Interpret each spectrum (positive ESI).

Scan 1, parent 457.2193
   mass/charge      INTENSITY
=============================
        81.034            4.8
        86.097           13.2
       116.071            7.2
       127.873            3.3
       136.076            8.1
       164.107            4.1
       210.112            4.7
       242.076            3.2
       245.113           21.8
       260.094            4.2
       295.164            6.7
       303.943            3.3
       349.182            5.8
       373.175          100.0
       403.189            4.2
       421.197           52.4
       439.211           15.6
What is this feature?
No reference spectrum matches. Formula: undetermined. Low-mass fragments fit 136.076 C8H10NO+, 116.071 C5H10NO2+, 86.097 C5H12N+. Elutes at 142 s.

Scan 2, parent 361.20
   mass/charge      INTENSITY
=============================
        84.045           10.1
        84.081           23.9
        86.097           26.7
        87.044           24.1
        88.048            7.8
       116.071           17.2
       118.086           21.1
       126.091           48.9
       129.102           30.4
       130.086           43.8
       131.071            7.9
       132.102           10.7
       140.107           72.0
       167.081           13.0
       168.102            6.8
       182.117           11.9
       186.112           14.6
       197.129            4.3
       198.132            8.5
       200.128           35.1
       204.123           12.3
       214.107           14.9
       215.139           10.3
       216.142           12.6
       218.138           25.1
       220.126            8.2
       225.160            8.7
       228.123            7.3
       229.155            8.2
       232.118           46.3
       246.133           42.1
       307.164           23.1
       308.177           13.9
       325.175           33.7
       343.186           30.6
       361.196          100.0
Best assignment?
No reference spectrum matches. Formula: undetermined. Low-mass fragments fit 131.071 C6H11O3+, 118.086 C5H12NO2+, 116.071 C5H10NO2+, 87.044 C4H7O2+, 86.097 C5H12N+, 84.081 C5H10N+, 84.045 C4H6NO+. Often a marker: 86.097 (leucine or isoleucine immonium), 84.081 (lysine or pipecolate immonium); isomers are possible. Elutes at 157 s.

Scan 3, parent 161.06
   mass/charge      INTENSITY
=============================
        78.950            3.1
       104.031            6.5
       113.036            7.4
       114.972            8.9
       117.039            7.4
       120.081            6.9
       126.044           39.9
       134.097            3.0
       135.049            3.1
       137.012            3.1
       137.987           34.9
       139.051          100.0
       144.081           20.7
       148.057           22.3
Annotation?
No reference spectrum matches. Formula: undetermined. Elutes at 143 s.

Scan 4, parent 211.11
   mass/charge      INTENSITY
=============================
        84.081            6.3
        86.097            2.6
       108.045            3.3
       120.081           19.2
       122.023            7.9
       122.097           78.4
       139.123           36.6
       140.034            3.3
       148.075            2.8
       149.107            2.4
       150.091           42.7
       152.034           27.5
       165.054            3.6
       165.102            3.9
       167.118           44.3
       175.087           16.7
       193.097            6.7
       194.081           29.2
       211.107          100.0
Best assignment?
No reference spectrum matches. Formula: undetermined. Elutes at 141 s.

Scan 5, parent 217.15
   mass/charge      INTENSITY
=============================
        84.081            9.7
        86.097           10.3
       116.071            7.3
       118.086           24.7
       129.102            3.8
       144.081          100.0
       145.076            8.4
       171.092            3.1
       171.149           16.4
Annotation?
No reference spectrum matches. Formula: undetermined. Low-mass fragments fit 86.097 C5H12N+, 84.081 C5H10N+. Elutes at 160 s.

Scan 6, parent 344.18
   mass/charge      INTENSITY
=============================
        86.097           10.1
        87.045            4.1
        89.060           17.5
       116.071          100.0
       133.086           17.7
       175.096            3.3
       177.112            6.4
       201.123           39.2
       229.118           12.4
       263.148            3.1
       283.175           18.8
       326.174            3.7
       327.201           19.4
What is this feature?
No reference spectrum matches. Formula: undetermined. Low-mass fragments fit 116.071 C5H10NO2+, 89.060 C4H9O2+, 86.097 C5H12N+. Often a marker: 89.060 (polyethylene glycol unit); isomers are possible. Elutes at 156 s.

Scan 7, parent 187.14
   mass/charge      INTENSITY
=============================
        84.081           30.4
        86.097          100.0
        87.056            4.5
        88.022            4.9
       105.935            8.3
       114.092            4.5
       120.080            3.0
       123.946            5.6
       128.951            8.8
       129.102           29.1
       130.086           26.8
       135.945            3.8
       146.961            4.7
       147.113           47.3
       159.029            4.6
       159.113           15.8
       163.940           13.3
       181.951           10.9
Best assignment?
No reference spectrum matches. Formula: undetermined. Elutes at 160 s.

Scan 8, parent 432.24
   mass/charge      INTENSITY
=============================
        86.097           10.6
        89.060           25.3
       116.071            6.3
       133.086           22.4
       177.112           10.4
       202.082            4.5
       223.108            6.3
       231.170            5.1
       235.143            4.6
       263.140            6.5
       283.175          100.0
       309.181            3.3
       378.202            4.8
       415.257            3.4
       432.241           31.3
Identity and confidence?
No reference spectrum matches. Formula: undetermined. Low-mass fragments fit 116.071 C5H10NO2+, 89.060 C4H9O2+, 86.097 C5H12N+. Often a marker: 89.060 (polyethylene glycol unit); isomers are possible. Elutes at 158 s.

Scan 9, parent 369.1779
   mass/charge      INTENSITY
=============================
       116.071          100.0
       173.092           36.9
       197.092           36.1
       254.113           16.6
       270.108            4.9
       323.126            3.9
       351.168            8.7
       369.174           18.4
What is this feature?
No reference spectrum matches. Formula: undetermined. Low-mass fragments fit 173.092 C7H13N2O3+, 116.071 C5H10NO2+. Elutes at 143 s.

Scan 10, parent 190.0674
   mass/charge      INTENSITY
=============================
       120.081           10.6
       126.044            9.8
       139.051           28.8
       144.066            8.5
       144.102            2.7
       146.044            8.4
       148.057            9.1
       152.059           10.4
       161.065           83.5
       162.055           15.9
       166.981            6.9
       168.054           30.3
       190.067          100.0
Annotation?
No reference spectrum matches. Formula: undetermined. Elutes at 159 s.

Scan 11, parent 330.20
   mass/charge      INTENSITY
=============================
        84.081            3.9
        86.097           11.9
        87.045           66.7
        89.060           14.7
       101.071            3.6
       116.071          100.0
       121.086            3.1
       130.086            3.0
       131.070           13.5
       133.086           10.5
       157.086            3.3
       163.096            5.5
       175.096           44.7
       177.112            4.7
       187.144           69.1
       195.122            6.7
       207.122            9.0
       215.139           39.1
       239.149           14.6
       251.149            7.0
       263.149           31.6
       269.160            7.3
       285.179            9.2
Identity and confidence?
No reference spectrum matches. Formula: undetermined. Low-mass fragments fit 116.071 C5H10NO2+, 89.060 C4H9O2+, 87.045 C4H7O2+, 86.097 C5H12N+. Elutes at 157 s.

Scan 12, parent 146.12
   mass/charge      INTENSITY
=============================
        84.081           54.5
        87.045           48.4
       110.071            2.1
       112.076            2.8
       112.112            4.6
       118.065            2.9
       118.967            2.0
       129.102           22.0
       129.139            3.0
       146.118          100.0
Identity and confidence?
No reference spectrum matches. Formula: undetermined. Low-mass fragments fit 87.045 C4H7O2+, 84.081 C5H10N+. Often a marker: 84.081 (lysine or pipecolate immonium); isomers are possible. Elutes at 144 s.

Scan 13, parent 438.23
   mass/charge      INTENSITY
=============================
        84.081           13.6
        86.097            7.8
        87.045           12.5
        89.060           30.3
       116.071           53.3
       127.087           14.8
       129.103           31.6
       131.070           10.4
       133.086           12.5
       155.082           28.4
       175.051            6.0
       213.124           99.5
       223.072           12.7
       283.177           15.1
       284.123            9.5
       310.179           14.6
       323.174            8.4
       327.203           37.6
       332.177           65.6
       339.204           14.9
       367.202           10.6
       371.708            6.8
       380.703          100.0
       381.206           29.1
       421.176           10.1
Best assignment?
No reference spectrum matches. Formula: undetermined. Low-mass fragments fit 133.086 C6H13O3+, 131.070 C6H11O3+, 129.103 C6H13N2O+, 127.087 C6H11N2O+, 116.071 C5H10NO2+, 89.060 C4H9O2+, 87.045 C4H7O2+, 86.097 C5H12N+, 84.081 C5H10N+. Often a marker: 89.060 (polyethylene glycol unit); isomers are possible. Elutes at 148 s.

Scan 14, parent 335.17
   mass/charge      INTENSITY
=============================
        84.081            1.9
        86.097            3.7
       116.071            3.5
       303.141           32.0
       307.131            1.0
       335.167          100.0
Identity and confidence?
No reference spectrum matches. Formula: undetermined. Low-mass fragments fit 116.071 C5H10NO2+, 86.097 C5H12N+, 84.081 C5H10N+. Elutes at 159 s.

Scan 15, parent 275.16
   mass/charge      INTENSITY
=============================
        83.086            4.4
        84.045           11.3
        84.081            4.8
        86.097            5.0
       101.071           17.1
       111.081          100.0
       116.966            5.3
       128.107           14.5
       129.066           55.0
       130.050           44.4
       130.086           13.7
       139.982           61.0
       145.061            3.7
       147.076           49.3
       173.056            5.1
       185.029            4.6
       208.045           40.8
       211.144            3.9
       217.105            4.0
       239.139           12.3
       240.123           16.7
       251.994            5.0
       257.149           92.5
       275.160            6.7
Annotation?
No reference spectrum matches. Formula: undetermined. Low-mass fragments fit 173.056 C6H9N2O4+, 147.076 C5H11N2O3+, 130.050 C5H8NO3+, 129.066 C5H9N2O2+, 111.081 C7H11O+, 101.071 C4H9N2O+, 86.097 C5H12N+, 84.045 C4H6NO+. Elutes at 138 s.

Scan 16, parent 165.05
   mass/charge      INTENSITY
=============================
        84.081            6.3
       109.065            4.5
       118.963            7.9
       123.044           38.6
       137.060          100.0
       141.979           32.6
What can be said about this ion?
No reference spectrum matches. Formula: undetermined. Elutes at 149 s.

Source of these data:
Species: Homo sapiens
MS platform: Q Exactive
Run details: material: feces; method: Q Exactive
Study: AMG SeedGrant
Keywords: fecal, American gut, uk gut
